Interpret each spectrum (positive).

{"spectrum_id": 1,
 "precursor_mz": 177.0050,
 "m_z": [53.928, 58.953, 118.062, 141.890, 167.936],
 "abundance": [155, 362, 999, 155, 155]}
Likely inorganic or metal-containing ion. (p = 0.65) The spectrum may be mixed. Observed at 1520 s. Collision energy 20.

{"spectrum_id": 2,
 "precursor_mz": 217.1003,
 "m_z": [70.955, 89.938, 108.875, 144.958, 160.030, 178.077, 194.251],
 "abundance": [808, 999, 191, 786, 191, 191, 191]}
Likely inorganic or metal-containing ion. This scan alone may not settle the call. (p = 0.77). Observed at 1520 s. Collision energy 20.

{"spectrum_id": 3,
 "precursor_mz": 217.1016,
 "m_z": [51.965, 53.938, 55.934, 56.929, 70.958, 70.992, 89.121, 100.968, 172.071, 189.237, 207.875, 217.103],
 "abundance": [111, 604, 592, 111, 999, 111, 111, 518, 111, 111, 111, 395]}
Likely inorganic or metal-containing ion. This scan alone may not settle the call. (p = 0.78). Observed at 1520 s. Collision energy 20.

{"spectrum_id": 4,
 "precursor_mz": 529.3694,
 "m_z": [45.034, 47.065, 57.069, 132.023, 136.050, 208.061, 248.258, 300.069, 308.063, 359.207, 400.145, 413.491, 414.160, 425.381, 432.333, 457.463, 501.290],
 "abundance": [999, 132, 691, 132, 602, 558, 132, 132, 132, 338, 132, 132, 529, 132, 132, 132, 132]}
By mass alone: 57.069 C4H9+, 45.034 C2H5O+. Observed at 1518 s. Collision energy 20.

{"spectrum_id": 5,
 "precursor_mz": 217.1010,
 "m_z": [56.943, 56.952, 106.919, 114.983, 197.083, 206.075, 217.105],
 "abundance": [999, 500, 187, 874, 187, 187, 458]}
Likely inorganic or metal-containing ion. This scan alone may not settle the call. (p = 0.78). Observed at 1521 s. Collision energy 20.

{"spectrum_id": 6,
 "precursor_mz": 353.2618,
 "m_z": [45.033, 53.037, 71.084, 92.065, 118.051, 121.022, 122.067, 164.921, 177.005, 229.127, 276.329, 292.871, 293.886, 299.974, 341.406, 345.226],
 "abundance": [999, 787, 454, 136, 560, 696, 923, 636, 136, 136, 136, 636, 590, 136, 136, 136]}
Best ion formula, uncertain: C21H37O4+. Another ion of the same compound would help confirm this. Much of the strong signal is not assigned to this ion. Observed at 1521 s. Collision energy 20.

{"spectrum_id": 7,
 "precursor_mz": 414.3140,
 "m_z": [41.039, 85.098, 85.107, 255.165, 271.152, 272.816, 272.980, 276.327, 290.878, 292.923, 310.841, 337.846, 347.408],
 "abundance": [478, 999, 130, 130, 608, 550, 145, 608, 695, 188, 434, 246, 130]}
Best ion formula, uncertain: C23H44NO5+. This scan alone may not settle the call. Much of the strong signal is not assigned to this ion. Observed at 1519 s. Collision energy 20.

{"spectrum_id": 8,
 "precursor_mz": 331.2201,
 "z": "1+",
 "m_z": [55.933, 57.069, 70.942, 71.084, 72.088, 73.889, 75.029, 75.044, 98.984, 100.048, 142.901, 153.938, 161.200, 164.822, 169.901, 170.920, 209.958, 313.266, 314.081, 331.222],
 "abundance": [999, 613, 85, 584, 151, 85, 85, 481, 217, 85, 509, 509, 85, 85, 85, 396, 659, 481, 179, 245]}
Best ion formula, uncertain: C16H31N2O5+. The call may need more than this one scan. Much of the strong signal is not assigned to this ion. Observed at 1521 s. Collision energy 20.

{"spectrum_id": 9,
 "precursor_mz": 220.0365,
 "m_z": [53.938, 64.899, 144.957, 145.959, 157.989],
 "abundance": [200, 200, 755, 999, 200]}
Likely inorganic or metal-containing ion. (p = 0.65). Observed at 1519 s. Collision energy 20.

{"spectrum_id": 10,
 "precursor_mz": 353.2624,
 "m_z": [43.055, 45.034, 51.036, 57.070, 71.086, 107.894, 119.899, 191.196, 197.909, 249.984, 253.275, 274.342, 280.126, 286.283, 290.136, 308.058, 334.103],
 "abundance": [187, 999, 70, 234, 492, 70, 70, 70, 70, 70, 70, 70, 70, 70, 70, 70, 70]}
Formula candidates: C21H37O4+ (score 0.16, explains 43%). By mass alone: 71.086 C5H11+, 57.070 C4H9+, 45.034 C2H5O+, 43.055 C3H7+. Observed at 1520 s. Collision energy 20.

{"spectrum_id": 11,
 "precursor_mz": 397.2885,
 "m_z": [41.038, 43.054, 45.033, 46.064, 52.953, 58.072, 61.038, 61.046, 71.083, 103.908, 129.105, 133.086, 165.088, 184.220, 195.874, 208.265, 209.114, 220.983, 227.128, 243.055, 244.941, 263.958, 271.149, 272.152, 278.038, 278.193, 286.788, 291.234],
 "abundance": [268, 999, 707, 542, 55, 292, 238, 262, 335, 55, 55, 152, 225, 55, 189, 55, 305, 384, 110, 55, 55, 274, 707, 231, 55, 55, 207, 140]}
By mass alone: 71.083 C5H11+, 46.064 C2H8N+, 45.033 C2H5O+, 43.054 C3H7+, 41.038 C3H5+. Observed at 1520 s. Collision energy 20.

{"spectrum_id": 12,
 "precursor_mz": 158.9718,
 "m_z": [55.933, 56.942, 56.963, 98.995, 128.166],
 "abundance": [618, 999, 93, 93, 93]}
Likely inorganic or metal-containing ion. (p = 0.65). Observed at 1520 s. Collision energy 20.

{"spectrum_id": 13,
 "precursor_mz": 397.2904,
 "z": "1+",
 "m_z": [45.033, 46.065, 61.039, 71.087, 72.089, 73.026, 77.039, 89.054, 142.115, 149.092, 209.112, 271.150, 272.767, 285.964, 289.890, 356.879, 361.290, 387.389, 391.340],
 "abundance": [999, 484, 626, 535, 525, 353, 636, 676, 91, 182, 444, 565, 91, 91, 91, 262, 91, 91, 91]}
By mass alone: 46.065 C2H8N+, 45.033 C2H5O+. Observed at 1519 s. Collision energy 20.

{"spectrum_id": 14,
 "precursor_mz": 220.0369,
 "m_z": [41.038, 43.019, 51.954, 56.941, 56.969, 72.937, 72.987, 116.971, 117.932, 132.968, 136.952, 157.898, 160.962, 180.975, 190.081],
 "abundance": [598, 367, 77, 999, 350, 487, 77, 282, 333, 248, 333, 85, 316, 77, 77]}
Likely inorganic or metal-containing ion. (p = 0.65). Observed at 1520 s. Collision energy 20.

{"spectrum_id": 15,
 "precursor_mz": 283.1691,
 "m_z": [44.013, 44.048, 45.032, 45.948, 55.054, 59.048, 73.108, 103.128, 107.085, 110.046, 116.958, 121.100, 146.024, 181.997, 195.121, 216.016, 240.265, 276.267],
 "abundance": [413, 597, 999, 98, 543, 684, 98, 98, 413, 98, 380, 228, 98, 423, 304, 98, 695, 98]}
By mass alone: 59.048 C3H7O+, 55.054 C4H7+, 45.032 C2H5O+, 44.048 C2H6N+. Observed at 1518 s. Collision energy 20.

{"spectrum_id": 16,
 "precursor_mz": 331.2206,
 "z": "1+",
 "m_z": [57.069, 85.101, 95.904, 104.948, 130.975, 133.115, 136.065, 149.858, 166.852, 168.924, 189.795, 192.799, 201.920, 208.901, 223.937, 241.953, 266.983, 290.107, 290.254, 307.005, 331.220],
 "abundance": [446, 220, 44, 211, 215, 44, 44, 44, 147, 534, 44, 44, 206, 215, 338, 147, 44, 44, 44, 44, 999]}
By mass alone: 85.101 C6H13+, 57.069 C4H9+. Observed at 1521 s. Collision energy 20.

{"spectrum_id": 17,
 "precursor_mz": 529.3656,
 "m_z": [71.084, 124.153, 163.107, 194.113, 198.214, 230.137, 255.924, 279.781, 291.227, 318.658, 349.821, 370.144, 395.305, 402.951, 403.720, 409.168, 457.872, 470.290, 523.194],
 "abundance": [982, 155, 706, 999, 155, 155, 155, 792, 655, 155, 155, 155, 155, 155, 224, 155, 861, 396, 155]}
Mass differences fit C3H9N to 470.290. By mass alone: 71.084 C5H11+. Observed at 1521 s. Collision energy 20.

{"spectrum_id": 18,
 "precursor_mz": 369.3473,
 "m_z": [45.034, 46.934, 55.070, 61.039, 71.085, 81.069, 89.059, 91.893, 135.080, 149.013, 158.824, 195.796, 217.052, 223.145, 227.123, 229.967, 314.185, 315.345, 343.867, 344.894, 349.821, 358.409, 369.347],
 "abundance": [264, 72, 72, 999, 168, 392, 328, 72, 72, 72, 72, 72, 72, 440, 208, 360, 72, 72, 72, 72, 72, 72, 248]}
By mass alone: 89.059 C4H9O2+, 71.085 C5H11+, 45.034 C2H5O+. Possible markers: 89.059 (polyethylene glycol unit). Observed at 1519 s. Collision energy 20.

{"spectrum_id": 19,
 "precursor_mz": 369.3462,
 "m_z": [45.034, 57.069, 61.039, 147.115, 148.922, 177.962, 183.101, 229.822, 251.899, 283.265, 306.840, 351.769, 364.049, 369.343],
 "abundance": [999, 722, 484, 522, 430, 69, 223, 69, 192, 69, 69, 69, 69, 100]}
Formula candidates: C22H45N2O2+ (score 0.73, explains 62%). The first would be C22H44N2O2 as [M+H]+. Assuming C22H45N2O2+: fragment formulas: 283.265 C18H35O2+, 147.115 C11H15+, 57.069 C4H9+, 45.034 C2H5O+. Observed at 1519 s. Collision energy 20.

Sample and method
Source: Homo sapiens
MS platform: Bruker TIMS tof MS
Extract: FASP filtrate
Material: urine
Run details: factor: Metabolite peak Area; sample source: Urine; chromatography: Reversed phase; Bruker Intensity Solo 1.8 C18-2 (2.1 × 100 mm 1.8 μm 90 Å)
Data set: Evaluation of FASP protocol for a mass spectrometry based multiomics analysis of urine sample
